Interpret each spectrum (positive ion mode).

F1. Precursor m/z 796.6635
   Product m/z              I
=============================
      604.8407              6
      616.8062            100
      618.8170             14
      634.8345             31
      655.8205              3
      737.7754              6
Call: The ion is C47H90NO8+. A better scan would help confirm this. Some main peaks are unassigned, so the spectrum may be mixed. RT 62.4 min.

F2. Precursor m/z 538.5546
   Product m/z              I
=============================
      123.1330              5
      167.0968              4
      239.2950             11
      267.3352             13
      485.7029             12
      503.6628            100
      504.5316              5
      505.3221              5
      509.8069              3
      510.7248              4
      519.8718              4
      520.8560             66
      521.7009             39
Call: The ion is C35H72NO2+. A better scan would help confirm this. RT 62.4 min.

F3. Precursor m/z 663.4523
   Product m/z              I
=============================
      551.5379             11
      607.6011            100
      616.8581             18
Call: Ion formula probably C42H64O4P+. A better scan would help confirm this. Some main peaks are unassigned, so the spectrum may be mixed. RT 62.5 min.

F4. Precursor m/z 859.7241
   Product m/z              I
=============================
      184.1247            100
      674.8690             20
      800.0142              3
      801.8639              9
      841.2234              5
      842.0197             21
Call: Likely the lipid SM 44:1;O3 (C49H99N2O7P, [M+H]+). A better scan would help confirm this. RT 62.5 min.

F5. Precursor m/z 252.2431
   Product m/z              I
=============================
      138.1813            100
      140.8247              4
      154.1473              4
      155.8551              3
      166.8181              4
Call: The ion is C15H30N3+. A better scan would help confirm this. Some main peaks are unassigned, so the spectrum may be mixed. RT 62.5 min.

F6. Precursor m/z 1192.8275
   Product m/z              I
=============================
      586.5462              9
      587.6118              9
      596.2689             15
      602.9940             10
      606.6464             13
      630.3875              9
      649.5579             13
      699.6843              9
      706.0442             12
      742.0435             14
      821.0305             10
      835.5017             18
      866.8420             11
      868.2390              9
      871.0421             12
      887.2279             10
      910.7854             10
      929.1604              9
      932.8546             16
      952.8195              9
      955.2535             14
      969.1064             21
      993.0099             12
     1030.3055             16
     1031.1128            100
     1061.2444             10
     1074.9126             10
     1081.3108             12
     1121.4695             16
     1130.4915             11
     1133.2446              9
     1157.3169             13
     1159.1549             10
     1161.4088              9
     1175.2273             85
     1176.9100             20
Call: Ion formula probably C60H110N11O13+. RT 62.5 min.

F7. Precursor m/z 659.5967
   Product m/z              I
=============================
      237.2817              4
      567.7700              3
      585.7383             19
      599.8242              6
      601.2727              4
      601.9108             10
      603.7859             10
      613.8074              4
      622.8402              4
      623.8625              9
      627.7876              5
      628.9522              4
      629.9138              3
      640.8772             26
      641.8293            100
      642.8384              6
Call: The ion is C43H79O4+. A better scan would help confirm this. RT 62.5 min.

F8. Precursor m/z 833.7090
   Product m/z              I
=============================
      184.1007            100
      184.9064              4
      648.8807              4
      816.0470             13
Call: The ion is C47H98N2O7P+. A better scan would help confirm this. RT 62.6 min.

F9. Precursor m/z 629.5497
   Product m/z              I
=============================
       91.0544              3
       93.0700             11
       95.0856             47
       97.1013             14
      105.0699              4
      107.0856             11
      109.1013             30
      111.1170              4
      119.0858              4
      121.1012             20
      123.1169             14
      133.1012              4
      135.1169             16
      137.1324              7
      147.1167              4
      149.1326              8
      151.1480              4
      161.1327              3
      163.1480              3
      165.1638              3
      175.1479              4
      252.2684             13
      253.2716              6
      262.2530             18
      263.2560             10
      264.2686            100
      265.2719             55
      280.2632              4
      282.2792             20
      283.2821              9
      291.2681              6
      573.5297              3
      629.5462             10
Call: Likely inorganic or metal-containing ion. A better scan would help confirm this. RT 62.6 min.

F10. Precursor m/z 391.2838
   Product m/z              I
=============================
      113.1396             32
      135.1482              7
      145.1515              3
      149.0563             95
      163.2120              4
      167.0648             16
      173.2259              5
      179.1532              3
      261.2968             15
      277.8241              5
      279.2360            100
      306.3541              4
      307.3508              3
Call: The ion is C24H39O4+. A better scan would help confirm this. Some main peaks are unassigned, so the spectrum may be mixed. RT 62.7 min.

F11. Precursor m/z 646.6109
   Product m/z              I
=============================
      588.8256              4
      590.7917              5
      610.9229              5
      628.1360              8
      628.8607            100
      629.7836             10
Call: The ion is C42H80NO3+. A better scan would help confirm this. RT 62.7 min.

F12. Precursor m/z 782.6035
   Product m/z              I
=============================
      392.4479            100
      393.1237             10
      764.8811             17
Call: Ion formula probably C45H85NO7P+. Some main peaks are unassigned, so the spectrum may be mixed. RT 62.7 min.

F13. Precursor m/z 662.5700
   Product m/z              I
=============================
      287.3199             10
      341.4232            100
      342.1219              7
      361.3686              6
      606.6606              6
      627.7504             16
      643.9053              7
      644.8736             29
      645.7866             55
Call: The ion is C41H76NO5+. A better scan would help confirm this. Some main peaks are unassigned, so the spectrum may be mixed. RT 62.8 min.

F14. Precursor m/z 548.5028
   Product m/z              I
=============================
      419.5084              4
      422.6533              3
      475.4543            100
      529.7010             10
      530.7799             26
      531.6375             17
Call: Ion formula probably C35H66NO3+. A better scan would help confirm this. RT 62.8 min.
Peak assignments: 475.4543 C32H59O2+ (loss of C3H7NO)

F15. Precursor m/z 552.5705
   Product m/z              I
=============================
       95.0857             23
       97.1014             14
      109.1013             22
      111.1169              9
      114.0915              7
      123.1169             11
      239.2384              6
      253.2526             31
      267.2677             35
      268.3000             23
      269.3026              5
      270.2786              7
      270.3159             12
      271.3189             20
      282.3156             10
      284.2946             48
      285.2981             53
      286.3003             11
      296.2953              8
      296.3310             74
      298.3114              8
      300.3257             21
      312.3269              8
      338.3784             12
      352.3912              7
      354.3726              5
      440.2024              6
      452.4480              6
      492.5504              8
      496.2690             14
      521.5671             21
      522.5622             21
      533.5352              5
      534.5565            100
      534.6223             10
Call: C36H74NO2+; most likely C36H73NO2 as [M+H]+. No structure assigned. RT 62.8 min.
Peak assignments: 95.0857 C7H11+; 97.1014 C7H13+; 109.1013 C8H13+; 111.1169 C8H15+; 114.0915 C6H12NO+; 123.1169 C9H15+; 239.2384 C16H31O+; 253.2526 C17H33O+; 267.2677 C18H35O+; 268.3000 C18H38N+; 270.2786 C17H36NO+; 270.3159 C18H40N+; 282.3156 C19H40N+; 284.2946 C18H38NO+; 296.2953 C19H38NO+; 296.3310 C20H42N+; 298.3114 C19H40NO+; 300.3257 C19H42NO+; 312.3269 C20H42NO+; 338.3784 C23H48N+; 354.3726 C23H48NO+ (loss of C13H26O); 452.4480 C29H58NO2+ (loss of C7H16); 492.5504 C34H70N+ (loss of C2H4O2); 522.5622 C35H72NO+ (loss of CH2O)
Candidates for C36H73NO2 [M+H]+, with the chance of each: N-(1-hydroxyoctadecan-2-yl)octadecanamide, CCCCCCCCCCCCCCCCCC(=O)NC(CO)CCCCCCCCCCCCCCCC (0.08); CCCCCCCCCCCCCCCCCCNC(CO)C(=O)CCCCCCCCCCCCCCC (in silico) (0.06); other (0.86)

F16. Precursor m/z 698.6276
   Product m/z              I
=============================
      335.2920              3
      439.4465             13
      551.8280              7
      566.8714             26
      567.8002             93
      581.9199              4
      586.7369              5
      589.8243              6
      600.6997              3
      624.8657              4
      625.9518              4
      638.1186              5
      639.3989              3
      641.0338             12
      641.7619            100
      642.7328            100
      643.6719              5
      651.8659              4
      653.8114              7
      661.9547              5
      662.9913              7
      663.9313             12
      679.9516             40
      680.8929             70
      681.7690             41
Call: Ion formula probably C42H84NO6+. Some main peaks are unassigned, so the spectrum may be mixed. RT 62.8 min.

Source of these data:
Sample origin: Homo sapiens
MS platform: LTQ Orbitrap Velos
Study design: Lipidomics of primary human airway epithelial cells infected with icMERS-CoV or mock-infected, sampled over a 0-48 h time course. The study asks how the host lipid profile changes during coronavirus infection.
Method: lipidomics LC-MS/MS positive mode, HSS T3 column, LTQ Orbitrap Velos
Material: primary human airway epithelial cells
Treatment: mock infection
Time: 12 h
Project: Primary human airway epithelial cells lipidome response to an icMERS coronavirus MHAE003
